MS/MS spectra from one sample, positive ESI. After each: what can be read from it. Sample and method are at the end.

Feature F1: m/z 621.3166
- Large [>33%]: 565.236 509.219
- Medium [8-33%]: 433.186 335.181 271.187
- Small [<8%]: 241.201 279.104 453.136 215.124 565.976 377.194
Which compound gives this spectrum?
The ion is C33H51O7P2+. This scan alone may not settle the call. Retention time: 41.0 min.

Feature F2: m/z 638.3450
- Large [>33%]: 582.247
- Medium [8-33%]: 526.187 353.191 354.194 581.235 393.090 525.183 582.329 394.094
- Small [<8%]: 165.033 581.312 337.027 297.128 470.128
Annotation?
Tentative composition C33H54NO7P2+. This ion alone may not settle the call. Some main peaks are unassigned, so the spectrum may be mixed. Retention time: 41.0 min.

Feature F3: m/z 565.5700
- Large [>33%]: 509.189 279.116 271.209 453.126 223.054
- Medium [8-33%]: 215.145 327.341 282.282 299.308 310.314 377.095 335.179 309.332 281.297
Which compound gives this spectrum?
Tentative composition C36H73N2O2+. Retention time: 41.3 min.

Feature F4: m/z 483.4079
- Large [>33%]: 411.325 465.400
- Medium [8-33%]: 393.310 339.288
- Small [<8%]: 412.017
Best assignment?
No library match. Ranked ion formulas (unconfirmed): C30H51N4O+ (76% of fragment height). Mass differences fit H2O to 465.400. Retention time: 41.5 min.

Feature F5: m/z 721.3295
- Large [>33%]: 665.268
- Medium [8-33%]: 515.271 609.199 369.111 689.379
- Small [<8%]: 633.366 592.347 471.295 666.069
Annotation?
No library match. Ranked ion formulas (unconfirmed): C35H54NaO12S+ (82% of fragment height). Mass differences fit C4H8 to 665.268. Retention time: 41.9 min.

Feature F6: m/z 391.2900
- Large [>33%]: 149.025 [C8H5O3+]
- Medium [8-33%]: 153.141 373.352 167.003 109.103 [C8H13+] 167.036 [C8H7O4+] 151.150 [C11H19+] 121.102 [C9H13+]
- Small [<8%]: 148.992 110.901 122.881 335.375 97.965 104.963
Best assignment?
Tentative composition C24H39O4+. Retention time: 42.0 min.

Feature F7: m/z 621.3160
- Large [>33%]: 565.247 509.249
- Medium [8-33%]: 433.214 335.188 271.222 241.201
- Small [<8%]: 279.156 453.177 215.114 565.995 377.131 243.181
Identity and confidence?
The ion is C33H51O7P2+. This scan alone may not settle the call. Retention time: 42.1 min.

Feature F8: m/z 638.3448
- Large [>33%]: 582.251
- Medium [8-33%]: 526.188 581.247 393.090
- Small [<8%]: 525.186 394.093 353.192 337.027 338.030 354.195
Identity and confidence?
Tentative composition C33H54NO7P2+. This ion alone may not settle the call. Some main peaks are unassigned, so the spectrum may be mixed. Retention time: 42.1 min.

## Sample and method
Source: Mus musculus
Instrument: LTQ Orbitrap Velos
Preparation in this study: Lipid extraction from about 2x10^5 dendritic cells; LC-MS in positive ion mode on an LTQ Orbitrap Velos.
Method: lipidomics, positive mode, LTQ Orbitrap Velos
Material: dendritic cells
Time: 0 h
Treatment: untreated
Dataset: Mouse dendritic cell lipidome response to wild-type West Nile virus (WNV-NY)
